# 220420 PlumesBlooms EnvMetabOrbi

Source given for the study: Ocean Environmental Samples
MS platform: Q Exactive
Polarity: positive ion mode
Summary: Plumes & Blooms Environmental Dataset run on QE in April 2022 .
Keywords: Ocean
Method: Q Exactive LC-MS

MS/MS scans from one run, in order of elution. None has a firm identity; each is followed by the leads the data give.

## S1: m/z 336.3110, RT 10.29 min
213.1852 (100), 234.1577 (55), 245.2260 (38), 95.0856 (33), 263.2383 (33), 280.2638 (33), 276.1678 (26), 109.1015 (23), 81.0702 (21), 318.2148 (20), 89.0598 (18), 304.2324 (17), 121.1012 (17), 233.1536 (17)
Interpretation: Tentative composition C18H42NO4+. A better scan would help confirm this. Some main peaks are unassigned, so the spectrum may be mixed.

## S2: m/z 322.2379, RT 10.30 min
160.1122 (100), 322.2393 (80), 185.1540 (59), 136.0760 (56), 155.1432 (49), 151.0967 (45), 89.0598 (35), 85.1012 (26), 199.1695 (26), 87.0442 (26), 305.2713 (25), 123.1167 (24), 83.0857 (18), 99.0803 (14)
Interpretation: Likely formula C19H31NO3 ([M+H]+, ion C19H32NO3+). (p = 0.81).
Possible structures for C19H31NO3 [M+H]+ (probability): decyl (2S)-2-amino-3-(4-hydroxyphenyl)propanoate, CCCCCCCCCCOC(=O)C(N)Cc1ccc(O)cc1 (19%); N-[2-(4-hydroxy-3-methoxyphenyl)ethyl]decanamide, CCCCCCCCCC(=O)NCCc1ccc(O)c(OC)c1 (in silico) (4%); N-[1-hydroxy-3-(4-hydroxyphenyl)propan-2-yl]decanamide, CCCCCCCCCC(=O)NC(CO)Cc1ccc(O)cc1 (3%); none of these (74%)

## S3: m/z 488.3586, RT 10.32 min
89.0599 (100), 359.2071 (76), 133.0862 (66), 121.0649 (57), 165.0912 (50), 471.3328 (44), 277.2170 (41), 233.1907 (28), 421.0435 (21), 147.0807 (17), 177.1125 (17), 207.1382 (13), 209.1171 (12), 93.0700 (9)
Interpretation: Losses from the precursor: NH3 to 471.3328. Fragments: 359.2071 C18H31O7+, 165.0912 C10H13O2+, 121.0649 C8H9O+. Tentatively CC(C)(C)CC(C)(C)c1ccc(OCCOCCOCCOCCOCCOCCO)cc1 (C26H46O7, [M+NH4]+). Likely class: Benzene and substituted derivatives. (p = 0.51).
Possible structures for C26H46O7 [M+NH4]+ (probability): CC(C)(C)CC(C)(C)c1ccc(OCCOCCOCCOCCOCCOCCO)cc1 (51%); none of these (49%)

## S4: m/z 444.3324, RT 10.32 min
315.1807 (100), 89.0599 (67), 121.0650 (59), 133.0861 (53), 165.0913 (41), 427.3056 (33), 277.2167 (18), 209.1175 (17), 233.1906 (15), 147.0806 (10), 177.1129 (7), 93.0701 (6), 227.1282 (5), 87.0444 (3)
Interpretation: Losses from the precursor: NH3 to 427.3056. Peaks explained: 315.1807 C16H27O6+, 121.0650 C8H9O+. [M+NH4]+ of C24H42O6, probably CC(C)(C)CC(C)(C)c1ccc(OCCOCCOCCOCCOCCO)cc1. Likely class: Benzene and substituted derivatives. (p = 0.77).
Possible structures for C24H42O6 [M+NH4]+ (probability): CC(C)(C)CC(C)(C)c1ccc(OCCOCCOCCOCCOCCO)cc1 (77%); none of these (23%)

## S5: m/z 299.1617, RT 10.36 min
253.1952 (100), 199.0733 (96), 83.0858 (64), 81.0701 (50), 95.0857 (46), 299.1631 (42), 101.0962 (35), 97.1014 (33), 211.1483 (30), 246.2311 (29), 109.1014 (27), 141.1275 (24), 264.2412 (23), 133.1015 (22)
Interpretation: Ion formula C12H28O6P+; adduct and structure open. A better scan would help confirm this. (p = 0.98)

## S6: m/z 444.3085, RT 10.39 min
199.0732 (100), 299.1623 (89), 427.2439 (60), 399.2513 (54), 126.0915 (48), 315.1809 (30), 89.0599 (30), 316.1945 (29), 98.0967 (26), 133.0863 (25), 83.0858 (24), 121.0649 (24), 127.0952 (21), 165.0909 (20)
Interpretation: Losses from the precursor: C2H7N to 399.2513. Tentative composition C20H47NO7P+. A better scan would help confirm this. (p = 0.83)

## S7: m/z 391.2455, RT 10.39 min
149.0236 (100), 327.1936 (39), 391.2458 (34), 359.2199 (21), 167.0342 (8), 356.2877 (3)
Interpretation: Losses from the precursor: CH4O to 359.2199. Tentative composition C21H36NaO5+. (p = 0.68)

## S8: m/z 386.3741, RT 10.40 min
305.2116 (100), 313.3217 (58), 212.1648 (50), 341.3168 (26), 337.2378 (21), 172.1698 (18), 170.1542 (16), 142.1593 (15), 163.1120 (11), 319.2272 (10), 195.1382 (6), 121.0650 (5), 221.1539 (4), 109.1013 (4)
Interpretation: Losses from the precursor: C2H7N to 341.3168. Tentative composition C22H48N3O2+. (p = 0.85)

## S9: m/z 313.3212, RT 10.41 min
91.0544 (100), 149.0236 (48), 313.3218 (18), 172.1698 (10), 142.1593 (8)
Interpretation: Likely formula C19H40N2O ([M+H]+, ion C19H41N2O+). A better scan would help confirm this. (p = 0.88)

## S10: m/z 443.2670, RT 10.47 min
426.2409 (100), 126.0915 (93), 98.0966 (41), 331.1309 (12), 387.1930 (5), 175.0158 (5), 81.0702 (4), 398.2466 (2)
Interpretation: Losses from the precursor: NH3 to 426.2409. Small ions: 126.0915 C7H12NO+, 98.0966 C6H12N+. Formula candidates: C27H36N2NaO2+, score 0.56. If right, neutral C27H36N2O2, [M+Na]+. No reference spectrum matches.

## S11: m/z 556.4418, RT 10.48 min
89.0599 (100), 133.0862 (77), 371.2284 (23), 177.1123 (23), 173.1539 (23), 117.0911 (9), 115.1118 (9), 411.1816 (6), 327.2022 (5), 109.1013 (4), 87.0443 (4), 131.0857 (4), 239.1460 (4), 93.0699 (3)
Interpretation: [M+NH4]+ of C28H58O9; probably Octaethylene glycol monododecyl ether, CCCCCCCCCCCCOCCOCCOCCOCCOCCOCCOCCOCCO or a near isomer. Likely class: Organooxygen compounds. (p = 0.71).
Possible structures for C28H58O9 [M+NH4]+ (probability): Octaethylene glycol monododecyl ether, CCCCCCCCCCCCOCCOCCOCCOCCOCCOCCOCCOCCO (71%); none of these (29%)

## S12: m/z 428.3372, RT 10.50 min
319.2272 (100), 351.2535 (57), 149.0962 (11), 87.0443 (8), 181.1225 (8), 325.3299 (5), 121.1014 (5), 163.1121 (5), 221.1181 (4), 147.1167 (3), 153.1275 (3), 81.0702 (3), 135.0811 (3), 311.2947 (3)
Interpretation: Tentative composition C24H46NO5+. The call may need more than this one scan. Some main peaks are unassigned, so the spectrum may be mixed.

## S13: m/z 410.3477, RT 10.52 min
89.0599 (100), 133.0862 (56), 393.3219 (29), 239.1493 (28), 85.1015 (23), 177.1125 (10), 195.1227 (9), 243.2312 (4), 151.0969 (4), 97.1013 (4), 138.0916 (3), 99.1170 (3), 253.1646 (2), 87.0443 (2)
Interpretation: Losses from the precursor: NH3 to 393.3219. Peaks explained: 393.3219 C21H45O6+, 239.1493 C10H23O6+, 195.1227 C8H19O5+, 85.1015 C6H13+. [M+NH4]+ of C21H44O6; a weak lead is 2-[2-[2-[2-(2-undecoxyethoxy)ethoxy]ethoxy]ethoxy]ethanol, CCCCCCCCCCCOCCOCCOCCOCCOCCO or something close to it. (p = 0.66).
Possible structures for C21H44O6 [M+NH4]+ (probability): 2-[2-[2-[2-(2-undecoxyethoxy)ethoxy]ethoxy]ethoxy]ethanol, CCCCCCCCCCCOCCOCCOCCOCCOCCO (66%); CC(C)CCCCCCCCOCCOCCOCCOCCOCCO (5%); none of these (29%)

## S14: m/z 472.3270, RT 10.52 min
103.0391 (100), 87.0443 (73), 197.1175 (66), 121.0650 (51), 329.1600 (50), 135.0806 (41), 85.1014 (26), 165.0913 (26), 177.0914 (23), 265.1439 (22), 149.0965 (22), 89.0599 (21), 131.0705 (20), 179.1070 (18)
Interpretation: [M+NH4]+ of C25H42O7; a weak lead is CCCCCCCCCc1ccc(OCCOCCOCCOCCOCC(=O)O)cc1 or something close to it. (p = 0.52).
Possible structures for C25H42O7 [M+NH4]+ (probability): CCCCCCCCCc1ccc(OCCOCCOCCOCCOCC(=O)O)cc1 (21%); CCC(C)CCC(CC)c1ccc(OCCOCCOCCOCCOCC(=O)O)cc1 (9%); CCCCCCC(C)(C)c1ccc(OCCOCCOCCOCCOCC(=O)O)cc1 (in silico) (5%); none of these (65%)

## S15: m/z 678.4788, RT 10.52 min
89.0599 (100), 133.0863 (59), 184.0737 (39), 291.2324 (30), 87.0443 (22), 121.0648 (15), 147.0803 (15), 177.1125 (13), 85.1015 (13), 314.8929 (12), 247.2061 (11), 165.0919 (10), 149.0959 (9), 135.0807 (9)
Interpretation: Small ions: 147.0803 C10H11O+, 133.0863 C6H13O3+, 121.0648 C8H9O+, 89.0599 C4H9O2+, 87.0443 C4H7O2+. Commonly read as 133.0863 (polyethylene glycol unit), 89.0599 (polyethylene glycol unit), though other structures fit. No confident formula. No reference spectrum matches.

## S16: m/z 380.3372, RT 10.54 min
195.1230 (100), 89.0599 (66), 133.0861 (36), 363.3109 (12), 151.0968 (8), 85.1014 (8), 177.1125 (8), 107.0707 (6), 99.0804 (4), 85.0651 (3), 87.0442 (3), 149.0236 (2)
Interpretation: Losses from the precursor: NH3 to 363.3109. Assigned ions: 363.3109 C20H43O5+, 195.1230 C8H19O5+, 151.0968 C6H15O4+. [M+NH4]+ of C20H42O5; a weak lead is 3,6,9,12-Tetraoxatetracosan-1-ol, CCCCCCCCCCCCOCCOCCOCCOCCO or something close to it. (p = 0.68).
Possible structures for C20H42O5 [M+NH4]+ (probability): 3,6,9,12-Tetraoxatetracosan-1-ol, CCCCCCCCCCCCOCCOCCOCCOCCO (68%); 2-[2-[2-(2-dodecan-2-yloxyethoxy)ethoxy]ethoxy]ethanol, CCCCCCCCCCC(C)OCCOCCOCCOCCO (9%); 2-[2-[2-(2-dodecan-3-yloxyethoxy)ethoxy]ethoxy]ethanol, CCCCCCCCCC(CC)OCCOCCOCCOCCO (6%); none of these (17%)

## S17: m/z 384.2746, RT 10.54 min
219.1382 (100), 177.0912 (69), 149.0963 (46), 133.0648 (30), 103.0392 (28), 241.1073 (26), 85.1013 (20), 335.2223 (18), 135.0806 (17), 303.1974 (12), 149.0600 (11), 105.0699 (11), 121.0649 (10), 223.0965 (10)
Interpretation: Likely formula C21H34O5 ([M+NH4]+, ion C21H38NO5+). (p = 0.75)

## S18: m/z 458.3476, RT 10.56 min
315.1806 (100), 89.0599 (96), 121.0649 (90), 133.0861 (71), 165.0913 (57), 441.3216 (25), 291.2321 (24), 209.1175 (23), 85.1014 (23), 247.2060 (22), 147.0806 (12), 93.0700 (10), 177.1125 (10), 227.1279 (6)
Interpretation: Losses from the precursor: NH3 to 441.3216. [M+NH4]+ of C25H44O6; a weak lead is CCCCCCCCCc1ccc(OCCOCCOCCOCCOCCO)cc1 or something close to it. (p = 0.51).
Possible structures for C25H44O6 [M+NH4]+ (probability): CCCCCCC(C)(C)c1ccc(OCCOCCOCCOCCOCCO)cc1 (28%); CCCCCCCCCc1ccc(OCCOCCOCCOCCOCCO)cc1 (14%); none of these (58%)

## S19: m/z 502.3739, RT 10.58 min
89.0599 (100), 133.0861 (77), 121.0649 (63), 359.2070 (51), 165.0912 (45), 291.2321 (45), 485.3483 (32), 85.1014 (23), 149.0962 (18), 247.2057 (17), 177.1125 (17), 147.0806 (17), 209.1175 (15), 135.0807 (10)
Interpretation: Losses from the precursor: NH3 to 485.3483. Fragment formulas: 359.2070 C18H31O7+, 121.0649 C8H9O+. [M+NH4]+ of C27H48O7; a weak lead is CCCCCCCCCc1ccc(OCCOCCOCCOCCOCCOCCO)cc1 or something close to it. Likely class: Benzene and substituted derivatives. (p = 0.51).
Possible structures for C27H48O7 [M+NH4]+ (probability): CCCCCCC(C)(C)c1ccc(OCCOCCOCCOCCOCCOCCO)cc1 (21%); CCCCCCCCCc1ccc(OCCOCCOCCOCCOCCOCCO)cc1 (14%); none of these (65%)

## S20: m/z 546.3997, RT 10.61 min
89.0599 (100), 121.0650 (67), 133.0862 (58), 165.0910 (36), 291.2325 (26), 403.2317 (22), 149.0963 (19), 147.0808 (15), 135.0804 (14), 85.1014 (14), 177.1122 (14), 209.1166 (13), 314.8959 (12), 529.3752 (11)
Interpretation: Fragments: 291.2325 C19H31O2+, 165.0910 C10H13O2+, 121.0650 C8H9O+. [M+NH4]+ of C29H52O8; a weak lead is CCCCCCCCCc1ccc(OCCOCCOCCOCCOCCOCCOCCO)cc1 or something close to it. Likely class: Benzene and substituted derivatives. (p = 0.52).
Possible structures for C29H52O8 [M+NH4]+ (probability): CCCCCCCCCc1ccc(OCCOCCOCCOCCOCCOCCOCCO)cc1 (22%); CCCCCCC(C)(C)c1ccc(OCCOCCOCCOCCOCCOCCOCCO)cc1 (18%); none of these (60%)

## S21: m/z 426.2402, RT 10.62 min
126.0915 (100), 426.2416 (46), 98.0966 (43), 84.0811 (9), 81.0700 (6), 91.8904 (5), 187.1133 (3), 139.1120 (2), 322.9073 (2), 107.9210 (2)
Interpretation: Small ions: 126.0915 C7H12NO+, 98.0966 C6H12N+, 84.0811 C5H10N+, 81.0700 C6H9+. Formula candidates: C22H37NO5P+, score 0.55. If right, neutral C22H36NO5P, [M+H]+. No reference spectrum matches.

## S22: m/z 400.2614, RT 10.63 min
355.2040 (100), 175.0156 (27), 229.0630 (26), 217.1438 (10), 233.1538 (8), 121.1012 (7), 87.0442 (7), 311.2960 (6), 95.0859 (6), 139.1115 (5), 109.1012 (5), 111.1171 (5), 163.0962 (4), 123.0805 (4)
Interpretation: Losses from the precursor: C2H7N to 355.2040. Formula candidates: C21H39NO4P+, score 0.72. Under C21H39NO4P+: main product ions: 355.2040 C19H32O4P+, 229.0630 C10H14O4P+, 175.0156 C6H8O4P+, 121.1012 C9H13+. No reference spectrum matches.

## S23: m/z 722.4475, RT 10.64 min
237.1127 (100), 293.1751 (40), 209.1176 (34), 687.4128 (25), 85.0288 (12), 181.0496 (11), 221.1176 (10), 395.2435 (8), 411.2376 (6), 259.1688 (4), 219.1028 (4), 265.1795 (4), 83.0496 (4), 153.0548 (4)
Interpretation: Tentative composition C39H64NO11+. (p = 0.55)

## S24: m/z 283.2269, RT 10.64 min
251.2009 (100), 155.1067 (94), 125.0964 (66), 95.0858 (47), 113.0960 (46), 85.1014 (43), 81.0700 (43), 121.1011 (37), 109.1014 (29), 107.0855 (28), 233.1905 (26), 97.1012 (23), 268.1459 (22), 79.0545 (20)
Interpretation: Losses from the precursor: CH4O to 251.2009. A weak lead: FA 16:2;O methyl ester, C17H30O3, [M+H]+. (p = 0.81)

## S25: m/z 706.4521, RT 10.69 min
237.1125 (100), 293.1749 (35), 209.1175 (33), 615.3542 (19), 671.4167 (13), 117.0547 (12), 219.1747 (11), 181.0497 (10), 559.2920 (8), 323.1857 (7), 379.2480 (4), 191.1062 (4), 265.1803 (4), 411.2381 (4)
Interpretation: Losses from the precursor: H2O + NH3 to 671.4167. Tentative composition C39H64NO10+. (p = 0.61)

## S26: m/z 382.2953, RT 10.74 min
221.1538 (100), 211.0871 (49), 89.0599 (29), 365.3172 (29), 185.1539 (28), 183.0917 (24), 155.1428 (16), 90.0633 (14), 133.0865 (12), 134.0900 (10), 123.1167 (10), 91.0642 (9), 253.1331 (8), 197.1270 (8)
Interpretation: Peaks explained: 221.1538 C14H21O2+, 185.1539 C11H21O2+, 155.1428 C10H19O+, 123.1167 C9H15+. Likely formula C22H36O4 ([M+NH4]+, ion C22H40NO4+). (p = 0.88)

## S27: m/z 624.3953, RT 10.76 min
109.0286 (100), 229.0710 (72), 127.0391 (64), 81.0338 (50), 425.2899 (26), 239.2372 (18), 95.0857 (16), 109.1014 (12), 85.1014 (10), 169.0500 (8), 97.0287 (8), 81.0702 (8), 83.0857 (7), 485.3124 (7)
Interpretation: Main product ions: 239.2372 C16H31O+, 229.0710 C10H13O6+, 127.0391 C6H7O3+, 109.0286 C6H5O2+, 95.0857 C7H11+, 81.0338 C5H5O+. [M+NH4]+ of C30H54O12; a weak lead is CCCCCCCCCCCCCCCC(=O)OC1C(O)C(COC(C)=O)OC(OCC(O)C(O)CO)C1OC(C)=O or something close to it. (p = 0.52).
Possible structures for C30H54O12 [M+NH4]+ (probability): CCCCCCCCCCCCCCCC(=O)OC1C(O)C(COC(C)=O)OC(OCC(O)C(O)CO)C1OC(C)=O (9%); CCCCCCCCCCCCCCCC(=O)OC1C(OC(C)=O)C(CO)OC(OCC(O)C(O)CO)C1OC(C)=O (in silico) (3%); none of these (88%)

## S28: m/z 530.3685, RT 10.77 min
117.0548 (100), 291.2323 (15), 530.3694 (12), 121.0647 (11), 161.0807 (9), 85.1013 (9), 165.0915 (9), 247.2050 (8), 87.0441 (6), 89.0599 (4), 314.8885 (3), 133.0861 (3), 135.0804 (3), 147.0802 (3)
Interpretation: Main product ions: 291.2323 C19H31O2+, 121.0647 C8H9O+, 117.0548 C5H9O3+. [M+NH4]+ of C28H48O8; a weak lead is CCCCCCCCCc1ccc(OCCOCCOCCOCCOCCOCC(=O)OC)cc1 or something close to it. (p = 0.52).
Possible structures for C28H48O8 [M+NH4]+ (probability): CCCCCCCCCc1ccc(OCCOCCOCCOCCOCCOCC(=O)OC)cc1 (27%); CCCCCCC(C)(C)c1ccc(OCCOCCOCCOCCOCCOCC(=O)OC)cc1 (in silico) (9%); none of these (64%)

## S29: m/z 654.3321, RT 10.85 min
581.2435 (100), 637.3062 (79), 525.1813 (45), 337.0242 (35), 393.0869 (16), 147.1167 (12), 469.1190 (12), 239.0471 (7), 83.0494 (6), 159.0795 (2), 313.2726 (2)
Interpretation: Losses from the precursor: NH3 to 637.3062. Tentatively CC(C)(C)c1ccc(OP2(=O)OCC3(CO2)COP(=O)(Oc2ccc(C(C)(C)C)cc2C(C)(C)C)OC3)c(C(C)(C)C)c1 (C33H50O8P2, [M+NH4]+). (p = 0.66).
Possible structures for C33H50O8P2 [M+NH4]+ (probability): CC(C)(C)c1ccc(OP2(=O)OCC3(CO2)COP(=O)(Oc2ccc(C(C)(C)C)cc2C(C)(C)C)OC3)c(C(C)(C)C)c1 (66%); none of these (34%)
